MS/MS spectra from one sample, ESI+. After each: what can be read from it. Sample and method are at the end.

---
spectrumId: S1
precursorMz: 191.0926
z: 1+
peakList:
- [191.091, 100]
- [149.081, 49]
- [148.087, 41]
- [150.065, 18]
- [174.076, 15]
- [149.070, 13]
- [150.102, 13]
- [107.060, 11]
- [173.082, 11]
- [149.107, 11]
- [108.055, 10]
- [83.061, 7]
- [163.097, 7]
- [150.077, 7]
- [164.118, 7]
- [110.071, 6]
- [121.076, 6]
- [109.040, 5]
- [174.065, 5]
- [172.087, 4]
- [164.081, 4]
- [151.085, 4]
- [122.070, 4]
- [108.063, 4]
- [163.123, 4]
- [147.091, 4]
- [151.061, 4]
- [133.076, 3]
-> Composition C9H11N4O+; not identified further. A better scan would help confirm this. It comes off at 704 s.
Peaks:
- 83.061 = C4H7N2+
- 107.060 = C6H7N2+ loss of C3H4N2O
- 108.055 = C5H6N3+ loss of C4H5NO
- 109.040 = C5H5N2O+ loss of C4H6N2
- 110.071 = C5H8N3+ loss of C4H3NO
- 121.076 = C7H9N2+ loss of C2H2N2O
- 122.070 = C6H8N3+ loss of C3H3NO
- 133.076 = C8H9N2+ loss of CH2N2O
- 148.087 = C8H10N3+ loss of HNCO
- 149.070 = C8H9N2O+ loss of CH2N2
- 149.081 = C7H9N4+ loss of C2H2O
- 151.061 = C6H7N4O+ loss of C3H4
- 163.097 = C8H11N4+ loss of CO
- 164.081 = C8H10N3O+ loss of HCN
- 173.082 = C9H9N4+ loss of H2O
- 191.091 = precursor

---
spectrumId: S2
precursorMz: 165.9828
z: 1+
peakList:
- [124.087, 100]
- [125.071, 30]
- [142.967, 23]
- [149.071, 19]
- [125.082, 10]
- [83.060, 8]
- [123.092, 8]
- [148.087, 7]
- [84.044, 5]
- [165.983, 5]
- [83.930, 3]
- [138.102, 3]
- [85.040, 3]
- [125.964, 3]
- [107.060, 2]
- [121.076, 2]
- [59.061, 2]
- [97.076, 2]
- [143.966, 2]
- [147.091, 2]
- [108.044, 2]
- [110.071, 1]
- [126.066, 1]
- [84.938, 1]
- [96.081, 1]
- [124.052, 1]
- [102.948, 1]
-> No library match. No formula scored well. It comes off at 705 s.

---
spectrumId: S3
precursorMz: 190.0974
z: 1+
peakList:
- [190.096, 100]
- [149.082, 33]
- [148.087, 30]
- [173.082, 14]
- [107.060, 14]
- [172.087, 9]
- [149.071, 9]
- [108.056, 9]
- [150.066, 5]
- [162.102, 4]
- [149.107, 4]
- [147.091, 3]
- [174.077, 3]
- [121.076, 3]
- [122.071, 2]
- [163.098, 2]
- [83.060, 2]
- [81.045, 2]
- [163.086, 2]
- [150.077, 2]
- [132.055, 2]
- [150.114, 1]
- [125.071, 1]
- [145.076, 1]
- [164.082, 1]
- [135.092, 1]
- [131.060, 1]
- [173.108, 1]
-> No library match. No formula scored well. Losses from the precursor: H2O to 172.087, CO to 162.102, C2H2O to 148.087. Fragments with one fitting formula: 174.077 C8H8N5+, 172.087 C10H10N3+, 162.102 C9H12N3+, 150.077 C6H8N5+, 149.082 C7H9N4+, 148.087 C8H10N3+, 147.091 C9H11N2+, 122.071 C6H8N3+, 121.076 C7H9N2+, 108.056 C5H6N3+, 107.060 C6H7N2+, 83.060 C4H7N2+, 81.045 C4H5N2+. It comes off at 705 s.

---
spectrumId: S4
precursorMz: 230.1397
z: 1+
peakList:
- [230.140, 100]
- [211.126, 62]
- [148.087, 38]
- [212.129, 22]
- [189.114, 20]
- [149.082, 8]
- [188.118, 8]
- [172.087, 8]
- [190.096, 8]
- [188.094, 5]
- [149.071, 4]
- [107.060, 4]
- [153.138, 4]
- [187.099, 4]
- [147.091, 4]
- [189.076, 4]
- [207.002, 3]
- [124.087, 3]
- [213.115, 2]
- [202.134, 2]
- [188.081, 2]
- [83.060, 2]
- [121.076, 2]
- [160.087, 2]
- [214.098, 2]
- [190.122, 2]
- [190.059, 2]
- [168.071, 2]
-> Composition C12H16N5+; not identified further. It comes off at 705 s.

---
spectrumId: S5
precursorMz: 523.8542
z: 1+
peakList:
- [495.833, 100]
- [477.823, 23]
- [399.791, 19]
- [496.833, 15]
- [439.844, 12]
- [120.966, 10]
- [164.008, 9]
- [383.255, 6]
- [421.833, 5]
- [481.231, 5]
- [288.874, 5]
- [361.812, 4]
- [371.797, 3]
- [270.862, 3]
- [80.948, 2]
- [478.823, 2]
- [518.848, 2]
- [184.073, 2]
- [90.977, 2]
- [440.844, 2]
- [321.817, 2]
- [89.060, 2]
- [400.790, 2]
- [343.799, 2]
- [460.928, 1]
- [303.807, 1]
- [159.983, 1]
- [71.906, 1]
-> Likely inorganic or metal-containing ion. It comes off at 706 s.

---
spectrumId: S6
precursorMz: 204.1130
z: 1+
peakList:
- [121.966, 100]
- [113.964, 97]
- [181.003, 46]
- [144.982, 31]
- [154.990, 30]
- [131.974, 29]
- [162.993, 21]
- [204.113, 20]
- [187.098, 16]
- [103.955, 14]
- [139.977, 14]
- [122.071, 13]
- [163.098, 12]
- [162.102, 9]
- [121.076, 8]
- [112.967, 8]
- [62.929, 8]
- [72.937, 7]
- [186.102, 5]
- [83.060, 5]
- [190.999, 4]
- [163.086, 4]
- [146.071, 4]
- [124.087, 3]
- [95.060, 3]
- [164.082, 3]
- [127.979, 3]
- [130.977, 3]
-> Tentative composition C11H14N3O+. This spectrum alone may not be enough to confirm it. Some main peaks are unassigned, so the spectrum may be mixed. It comes off at 706 s.

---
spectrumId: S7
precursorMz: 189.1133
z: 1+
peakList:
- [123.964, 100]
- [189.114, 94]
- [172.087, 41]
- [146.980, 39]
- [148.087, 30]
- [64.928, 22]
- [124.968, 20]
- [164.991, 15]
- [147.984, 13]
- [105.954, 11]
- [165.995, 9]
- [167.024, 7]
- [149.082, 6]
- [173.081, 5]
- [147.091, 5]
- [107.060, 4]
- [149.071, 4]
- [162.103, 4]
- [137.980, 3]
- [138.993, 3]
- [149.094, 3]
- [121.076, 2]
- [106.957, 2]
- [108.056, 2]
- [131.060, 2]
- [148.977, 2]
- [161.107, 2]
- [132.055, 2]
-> Tentative composition C10H13N4+. Another ion of the same compound would help confirm this. Some main peaks are unassigned, so the spectrum may be mixed. It comes off at 706 s.

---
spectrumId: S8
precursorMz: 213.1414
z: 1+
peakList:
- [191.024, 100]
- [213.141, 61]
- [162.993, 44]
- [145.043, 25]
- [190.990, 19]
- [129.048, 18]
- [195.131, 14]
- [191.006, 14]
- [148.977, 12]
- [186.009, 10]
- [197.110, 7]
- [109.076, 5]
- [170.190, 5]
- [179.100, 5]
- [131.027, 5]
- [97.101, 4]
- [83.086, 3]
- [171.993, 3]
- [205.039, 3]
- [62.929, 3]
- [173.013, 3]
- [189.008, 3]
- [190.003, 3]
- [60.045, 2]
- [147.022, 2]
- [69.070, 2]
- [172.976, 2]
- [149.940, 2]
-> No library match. No formula scored well. Losses from the precursor: H2O to 195.131. Fragments with one fitting formula: 109.076 C6H9N2+. It comes off at 706 s.

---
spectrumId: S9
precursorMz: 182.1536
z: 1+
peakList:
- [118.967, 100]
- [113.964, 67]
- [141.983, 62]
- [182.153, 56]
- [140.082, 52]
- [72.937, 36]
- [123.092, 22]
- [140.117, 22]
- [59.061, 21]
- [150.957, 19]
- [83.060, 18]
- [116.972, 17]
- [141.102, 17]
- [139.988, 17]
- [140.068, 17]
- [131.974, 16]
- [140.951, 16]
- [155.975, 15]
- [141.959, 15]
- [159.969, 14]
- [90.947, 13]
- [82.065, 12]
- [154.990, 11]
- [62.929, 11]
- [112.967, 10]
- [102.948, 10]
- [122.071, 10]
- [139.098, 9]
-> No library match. No formula scored well. Fragments with one fitting formula: 139.098 C6H11N4+, 123.092 C7H11N2+, 82.065 C5H8N+. It comes off at 706 s.

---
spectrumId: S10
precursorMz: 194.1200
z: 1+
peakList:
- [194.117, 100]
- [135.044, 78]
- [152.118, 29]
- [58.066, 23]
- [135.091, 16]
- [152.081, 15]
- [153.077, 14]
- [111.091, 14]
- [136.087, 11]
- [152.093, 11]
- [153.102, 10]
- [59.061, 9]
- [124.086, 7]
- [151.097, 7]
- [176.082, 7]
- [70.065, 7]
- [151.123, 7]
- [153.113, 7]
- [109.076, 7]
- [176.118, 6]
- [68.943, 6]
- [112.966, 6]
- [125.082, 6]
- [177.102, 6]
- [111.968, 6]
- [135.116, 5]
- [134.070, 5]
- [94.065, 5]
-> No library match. No formula scored well. Fragments with one fitting formula: 58.066 C3H8N+. It comes off at 707 s.

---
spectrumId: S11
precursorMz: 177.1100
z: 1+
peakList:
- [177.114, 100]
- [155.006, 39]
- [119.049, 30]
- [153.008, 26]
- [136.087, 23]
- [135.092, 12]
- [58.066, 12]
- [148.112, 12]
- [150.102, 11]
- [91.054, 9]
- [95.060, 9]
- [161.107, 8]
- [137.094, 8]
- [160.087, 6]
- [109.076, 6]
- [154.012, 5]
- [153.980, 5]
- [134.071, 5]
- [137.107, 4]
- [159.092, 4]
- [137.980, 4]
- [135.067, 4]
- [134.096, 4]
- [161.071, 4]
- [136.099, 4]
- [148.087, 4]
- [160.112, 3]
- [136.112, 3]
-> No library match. No formula scored well. Fragments with one fitting formula: 109.076 C6H9N2+, 95.060 C5H7N2+, 58.066 C3H8N+. It comes off at 707 s.

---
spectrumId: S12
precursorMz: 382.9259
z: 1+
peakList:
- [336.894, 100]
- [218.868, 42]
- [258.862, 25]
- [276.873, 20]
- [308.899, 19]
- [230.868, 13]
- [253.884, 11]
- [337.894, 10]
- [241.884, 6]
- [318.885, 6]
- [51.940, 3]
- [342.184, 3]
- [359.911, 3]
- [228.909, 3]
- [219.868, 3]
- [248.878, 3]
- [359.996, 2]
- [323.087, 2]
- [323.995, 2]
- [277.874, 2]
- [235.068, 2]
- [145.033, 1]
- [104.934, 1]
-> Likely inorganic or metal-containing ion. It comes off at 707 s.

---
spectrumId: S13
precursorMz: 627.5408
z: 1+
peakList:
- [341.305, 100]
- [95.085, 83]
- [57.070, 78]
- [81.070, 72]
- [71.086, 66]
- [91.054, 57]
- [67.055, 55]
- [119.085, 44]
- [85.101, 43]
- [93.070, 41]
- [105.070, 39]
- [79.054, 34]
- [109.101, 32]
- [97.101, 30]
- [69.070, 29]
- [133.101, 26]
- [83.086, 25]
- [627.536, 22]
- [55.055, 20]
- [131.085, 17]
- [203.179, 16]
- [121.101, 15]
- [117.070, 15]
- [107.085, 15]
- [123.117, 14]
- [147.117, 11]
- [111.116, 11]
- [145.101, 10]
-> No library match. Ranked ion formulas (unconfirmed): C35H71N4O5+ 0.18. Fragments with one fitting formula: 147.117 C11H15+, 145.101 C11H13+, 133.101 C10H13+, 131.085 C10H11+, 123.117 C9H15+, 121.101 C9H13+, 119.085 C9H11+, 117.070 C9H9+, 111.116 C8H15+, 109.101 C8H13+, 107.085 C8H11+, 105.070 C8H9+, 97.101 C7H13+, 95.085 C7H11+, 93.070 C7H9+, 91.054 C7H7+, 85.101 C6H13+, 83.086 C6H11+, 81.070 C6H9+, 79.054 C6H7+, 71.086 C5H11+, 69.070 C5H9+, 67.055 C5H7+, 57.070 C4H9+, 55.055 C4H7+. It comes off at 708 s.

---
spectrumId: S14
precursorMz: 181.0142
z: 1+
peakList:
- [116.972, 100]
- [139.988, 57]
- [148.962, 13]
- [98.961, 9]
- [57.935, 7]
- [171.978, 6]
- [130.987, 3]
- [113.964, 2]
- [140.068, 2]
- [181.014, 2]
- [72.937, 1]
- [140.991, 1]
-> Likely inorganic or metal-containing ion. It comes off at 709 s.

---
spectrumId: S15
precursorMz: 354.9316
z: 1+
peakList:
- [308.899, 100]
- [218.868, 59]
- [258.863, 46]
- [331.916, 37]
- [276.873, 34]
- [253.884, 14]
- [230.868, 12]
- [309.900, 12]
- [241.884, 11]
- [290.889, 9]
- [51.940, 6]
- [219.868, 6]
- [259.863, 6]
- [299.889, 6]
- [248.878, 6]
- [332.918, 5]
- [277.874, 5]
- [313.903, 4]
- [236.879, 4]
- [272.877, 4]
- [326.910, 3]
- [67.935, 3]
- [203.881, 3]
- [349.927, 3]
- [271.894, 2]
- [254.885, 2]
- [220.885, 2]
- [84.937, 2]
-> Likely inorganic or metal-containing ion. It comes off at 709 s.

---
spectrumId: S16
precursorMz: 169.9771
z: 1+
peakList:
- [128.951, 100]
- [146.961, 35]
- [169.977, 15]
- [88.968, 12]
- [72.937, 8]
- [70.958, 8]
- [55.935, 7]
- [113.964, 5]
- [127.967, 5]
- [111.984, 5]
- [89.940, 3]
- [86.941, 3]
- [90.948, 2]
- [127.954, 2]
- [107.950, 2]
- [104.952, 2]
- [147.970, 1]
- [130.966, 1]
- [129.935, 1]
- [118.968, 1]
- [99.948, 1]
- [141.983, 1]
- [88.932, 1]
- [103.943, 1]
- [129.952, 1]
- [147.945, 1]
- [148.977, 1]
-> Likely inorganic or metal-containing ion. It comes off at 710 s.

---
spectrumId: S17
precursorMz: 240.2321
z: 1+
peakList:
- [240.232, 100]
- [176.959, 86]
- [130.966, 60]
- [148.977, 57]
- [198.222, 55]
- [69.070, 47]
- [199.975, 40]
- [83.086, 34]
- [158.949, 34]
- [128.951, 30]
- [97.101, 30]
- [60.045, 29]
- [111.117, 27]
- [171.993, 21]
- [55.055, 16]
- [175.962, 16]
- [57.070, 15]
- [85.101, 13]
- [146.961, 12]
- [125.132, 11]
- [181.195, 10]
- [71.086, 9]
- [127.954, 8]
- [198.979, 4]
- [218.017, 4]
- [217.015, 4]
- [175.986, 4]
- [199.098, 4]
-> Tentative composition C15H30NO+. It comes off at 710 s.

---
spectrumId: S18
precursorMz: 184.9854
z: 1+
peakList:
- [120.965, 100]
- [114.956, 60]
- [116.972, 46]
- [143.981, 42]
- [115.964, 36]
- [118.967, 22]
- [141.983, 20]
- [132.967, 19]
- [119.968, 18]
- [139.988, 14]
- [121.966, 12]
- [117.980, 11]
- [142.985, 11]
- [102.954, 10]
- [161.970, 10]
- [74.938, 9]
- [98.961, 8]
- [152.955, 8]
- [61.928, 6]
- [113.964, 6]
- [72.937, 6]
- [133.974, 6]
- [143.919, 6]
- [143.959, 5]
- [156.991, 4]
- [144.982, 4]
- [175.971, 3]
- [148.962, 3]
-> Likely inorganic or metal-containing ion. It comes off at 710 s.

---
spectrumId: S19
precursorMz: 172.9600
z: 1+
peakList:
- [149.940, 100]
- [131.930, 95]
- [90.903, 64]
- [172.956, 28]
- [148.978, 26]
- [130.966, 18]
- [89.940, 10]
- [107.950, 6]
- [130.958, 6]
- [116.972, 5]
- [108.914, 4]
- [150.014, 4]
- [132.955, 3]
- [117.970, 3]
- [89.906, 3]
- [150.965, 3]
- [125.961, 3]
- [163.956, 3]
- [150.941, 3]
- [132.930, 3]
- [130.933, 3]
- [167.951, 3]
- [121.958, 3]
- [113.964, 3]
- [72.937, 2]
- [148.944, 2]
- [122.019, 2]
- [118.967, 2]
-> Likely inorganic or metal-containing ion. It comes off at 711 s.

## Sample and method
Organism or sample type: Mus musculus
Instrument: Q Exactive
Study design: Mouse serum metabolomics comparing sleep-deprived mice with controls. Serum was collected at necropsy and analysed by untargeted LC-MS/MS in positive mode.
Sample: strain: C57BL/6N; extract: methanol-water (4:1); method: C18 reverse phase, positive mode, Q Exactive; health: healthy; material: serum; treatment: control (no sleep deprivation)
Dataset: ONR Primary - plasma
